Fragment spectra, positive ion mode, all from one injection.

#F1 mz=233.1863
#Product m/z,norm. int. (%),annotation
107.0857,7,C8H11+ (C3H14N2O3 lost)
114.1279,16,C7H16N+ (C4H9NO3 lost)
115.1313,23,
125.0961,6,C8H13O+ (C3H12N2O2 lost)
135.0805,8,
145.1017,7,
153.0911,7,
159.1170,7,
161.1371,10,
170.1178,100,C9H16NO2+ (C2H9NO lost)
173.1090,8,
187.1107,9,
188.1291,9,C9H18NO3+ (C2H7N lost)
215.1193,33,
Result: Likely formula C11H21NO3 ([M+NH4]+, ion C11H25N2O3+). Elutes at 277 s.
Ranked candidates for C11H21NO3 [M+NH4]+: 11% ethyl 9-amino-9-oxononanoate, CCOC(=O)CCCCCCCC(N)=O; 89% something else

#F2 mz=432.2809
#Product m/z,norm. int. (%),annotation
87.0443,6,C4H7O2+
89.0599,100,C4H9O2+
133.0861,71,C6H13O3+
177.1124,20,C8H17O4+
333.1338,3,
379.1422,3,
397.1561,3,
415.2543,17,C18H39O10+ (NH3 lost)
Result: Likely Nonaethylene glycol, OCCOCCOCCOCCOCCOCCOCCOCCOCCO (C18H38O10, [M+NH4]+). Class: Organooxygen compounds. Elutes at 258 s.
Ranked candidates for C18H38O10 [M+NH4]+: 87% Nonaethylene glycol, OCCOCCOCCOCCOCCOCCOCCOCCOCCO; 13% something else

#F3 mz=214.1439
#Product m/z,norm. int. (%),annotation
79.0546,4,C6H7+ (C5H13NO3 lost)
90.0552,19,C3H8NO2+ (C8H12O lost)
95.0493,25,C6H7O+ (C5H13NO2 lost)
97.1013,5,C7H13+ (C4H7NO3 lost)
107.0857,5,C8H11+ (C3H9NO3 lost)
124.1124,10,C8H14N+ (C3H6O3 lost)
125.0962,4,C8H13O+ (C3H7NO2 lost)
141.0007,38,
154.1593,6,
158.0274,20,
168.1389,5,C10H18NO+ (CH2O2 lost)
170.1176,5,C9H16NO2+ (C2H4O lost)
196.1336,100,C11H18NO2+ (H2O lost)
214.1439,100,C11H20NO3+ precursor
Result: A weak lead: FA 8:1 amide of alanine, C11H19NO3, [M+H]+. Elutes at 269 s.

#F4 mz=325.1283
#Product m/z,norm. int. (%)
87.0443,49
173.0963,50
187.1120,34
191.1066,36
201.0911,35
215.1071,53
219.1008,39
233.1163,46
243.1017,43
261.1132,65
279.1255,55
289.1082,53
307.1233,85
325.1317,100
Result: Losses from the precursor: 2 H2O to 289.1082, CH2O2 + H2O to 261.1132. Fragments with one fitting formula: 87.0443 C4H7O2+. Elutes at 273 s.

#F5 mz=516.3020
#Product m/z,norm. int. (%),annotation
83.0494,12,C5H7O+
87.0443,43,C4H7O2+
89.0599,100,C4H9O2+
99.0443,43,C5H7O2+
111.0443,27,C6H7O2+
125.0601,13,C7H9O2+
131.0706,7,C6H11O3+
133.0862,58,C6H13O3+
155.0704,28,C8H11O3+
173.0814,7,C8H13O4+
177.1124,10,C8H17O4+
195.1232,7,C8H19O5+
305.1617,9,
499.2761,38,C22H43O12+ (NH3 lost)
Result: Best ion formula, uncertain: C22H46NO12+. Elutes at 263 s.
Ranked candidates for C22H42O12 [M+NH4]+: 28% OCCOCCOCCOCCOC1COC2C(OCCOCCOCCOCCO)COC12; 6% O=C(CCCCC(=O)OCCOCCOCCOCCO)OCCOCCOCCOCCO; 3% OCCOCCOCCOCCOCCOC1COC2C(OCCOCCOCCO)COC12 (in silico); 63% something else

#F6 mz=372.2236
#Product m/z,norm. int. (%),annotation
87.0442,4,
89.0599,31,C4H9O2+
103.0391,5,C4H7O3+
103.0755,4,C5H11O2+
117.0548,100,C5H9O3+
133.0861,23,C6H13O3+
161.0812,10,C7H13O4+
177.1126,6,C8H17O4+ (C7H17NO5 lost)
291.1230,3,
319.1180,4,
337.1289,5,
355.1972,9,C15H31O9+ (NH3 lost)
372.2188,11,C15H34NO9+ precursor
Result: Likely COC(=O)COCCOCCOCCOCCOCCOCCO (C15H30O9, [M+NH4]+). Elutes at 270 s.
Ranked candidates for C15H30O9 [M+NH4]+: 73% COC(=O)COCCOCCOCCOCCOCCOCCO; 5% O=C(O)CCOCCOCCOCCOCCOCCOCCO; 22% something else

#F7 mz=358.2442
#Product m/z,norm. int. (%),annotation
87.0442,4,
89.0599,79,C4H9O2+
103.0755,100,C5H11O2+
133.0861,53,C6H13O3+
147.1018,41,C7H15O3+
177.1124,15,C8H17O4+ (C7H19NO4 lost)
259.0969,4,
277.1082,6,
295.1181,5,
305.1032,5,
323.1140,9,
341.1239,6,
341.2174,29,C15H33O8+ (NH3 lost)
358.2413,6,C15H36NO8+ precursor
Result: Tentatively COCCOCCOCCOCCOCCOCCOCCO or a related isomer (C15H32O8, [M+NH4]+). Elutes at 263 s.
Ranked candidates for C15H32O8 [M+NH4]+: 40% COCCOCCOCCOCCOCCOCCOCCO; 60% something else

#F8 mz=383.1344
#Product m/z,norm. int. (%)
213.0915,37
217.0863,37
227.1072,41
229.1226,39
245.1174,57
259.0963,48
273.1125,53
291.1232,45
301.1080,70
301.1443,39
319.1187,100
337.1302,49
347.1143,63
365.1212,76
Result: Losses from the precursor: 2 H2O to 347.1143, CH2O2 + H2O to 319.1187. Elutes at 264 s.

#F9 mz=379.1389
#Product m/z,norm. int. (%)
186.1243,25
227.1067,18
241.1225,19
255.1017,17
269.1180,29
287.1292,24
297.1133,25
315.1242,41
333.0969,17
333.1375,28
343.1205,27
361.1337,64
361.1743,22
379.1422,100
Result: Losses from the precursor: C2H6O to 333.0969. Elutes at 262 s.

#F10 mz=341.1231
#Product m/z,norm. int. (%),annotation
161.0966,40,C11H13O+ (C5H8O7 lost)
189.0911,69,C12H13O2+ (C4H8O6 lost)
203.1071,62,C13H15O2+ (C3H6O6 lost)
217.0856,46,C13H13O3+ (C3H8O5 lost)
231.1018,77,C14H15O3+ (C2H6O5 lost)
233.1170,43,C14H17O3+ (C2H4O5 lost)
235.0959,49,C13H15O4+ (C3H6O4 lost)
249.1112,45,
259.0961,76,C15H15O4+ (CH6O4 lost)
277.1084,100,
295.1195,59,
305.1042,56,
323.1164,99,
341.1221,82,C16H21O8+ precursor
Result: Likely formula C16H20O8 ([M+H]+, ion C16H21O8+). Elutes at 256 s.

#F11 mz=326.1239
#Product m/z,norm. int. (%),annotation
162.0914,22,C10H12NO+ (C5H8O6 lost)
206.0814,29,C11H12NO3+ (C4H8O4 lost)
234.1126,9,C13H16NO3+ (C2H4O4 lost)
248.0921,66,C13H14NO4+ (C2H6O3 lost)
262.1091,14,
266.1028,100,C13H16NO5+ (C2H4O2 lost)
280.1161,14,
281.1024,9,C14H17O6+ (CH3NO lost)
290.1041,17,
291.1242,10,
308.1142,38,C15H18NO6+ (H2O lost)
308.1503,16,
309.1370,12,
326.1243,31,C15H20NO7+ precursor
Result: Tentatively O=C(O)CCCC(NC(Cc1ccc(O)cc1)C(=O)O)C(=O)O or a related isomer (C15H19NO7, [M+H]+). Elutes at 262 s.
Ranked candidates for C15H19NO7 [M+H]+: 28% O=C(O)CCCC(NC(Cc1ccc(O)cc1)C(=O)O)C(=O)O; 18% CC(=O)OC(C)C(NC(Cc1ccc(O)cc1)C(=O)O)C(=O)O; 54% something else

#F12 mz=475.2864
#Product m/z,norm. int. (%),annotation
87.0442,6,C4H7O2+
88.0395,18,C3H6NO2+
89.0599,100,C4H9O2+
133.0861,79,C6H13O3+
177.1124,25,C8H17O4+
221.1388,4,C10H21O5+
327.2015,4,C14H31O8+ (C5H12N2O3 lost)
371.2278,4,C16H35O9+ (C3H8N2O2 lost)
372.2317,7,
415.2545,45,C18H39O10+ (CH4N2O lost)
Result: Likely NC(=O)OCCOCCOCCOCCOCCOCCOCCOCCOCCO (C19H39NO11, [M+NH4]+). Elutes at 268 s.
Ranked candidates for C19H39NO11 [M+NH4]+: 73% NC(=O)OCCOCCOCCOCCOCCOCCOCCOCCOCCO; 27% something else

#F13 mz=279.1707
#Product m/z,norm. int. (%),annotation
86.0966,8,C5H12N+ (C10H11NO3 lost)
120.0809,100,C8H10N+ (C7H13NO3 lost)
132.1022,5,C6H14NO2+ (C9H9NO lost)
219.0573,7,
233.1654,4,
279.1720,13,C15H23N2O3+ precursor
Result: Tentatively H-Phe-Leu-OH, CC(C)CC(NC(=O)C(N)Cc1ccccc1)C(=O)O or a related isomer (C15H22N2O3, [M+H]+). Class: Carboxylic acids and derivatives. Elutes at 257 s.

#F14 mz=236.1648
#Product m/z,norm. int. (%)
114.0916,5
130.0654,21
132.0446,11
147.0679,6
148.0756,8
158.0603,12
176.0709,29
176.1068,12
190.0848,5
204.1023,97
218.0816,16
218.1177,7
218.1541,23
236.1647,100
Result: Best ion formula, uncertain: C14H22NO2+. Elutes at 265 s.

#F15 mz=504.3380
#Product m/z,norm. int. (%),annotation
87.0442,7,C4H7O2+
89.0599,100,C4H9O2+
131.0705,4,
133.0861,88,C6H13O3+
177.1124,28,C8H17O4+
221.1389,4,C10H21O5+
283.1755,3,
459.2808,25,C20H43O11+ (C2H7N lost)
504.3385,9,C22H50NO11+ precursor
Result: Tentatively CCOCCOCCOCCOCCOCCOCCOCCOCCOCCOCCO (C22H46O11, [M+NH4]+). Elutes at 267 s.
Ranked candidates for C22H46O11 [M+NH4]+: 64% CCOCCOCCOCCOCCOCCOCCOCCOCCOCCOCCO; 3% OCCOCCOCCOCCOCCCCOCCOCCOCCOCCOCCO; 33% something else

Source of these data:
Source given for the study: environmental samples
MS platform: Q Exactive
Run details: material: dissolved organic matter from seawater (PPL extract); method: C18 reverse phase, Q Exactive, positive ESI; extract: solid phase extraction (PPL), methanol
Title: Lab ETNP 2017 and 2018
Tags: DOM, marine metabolomes
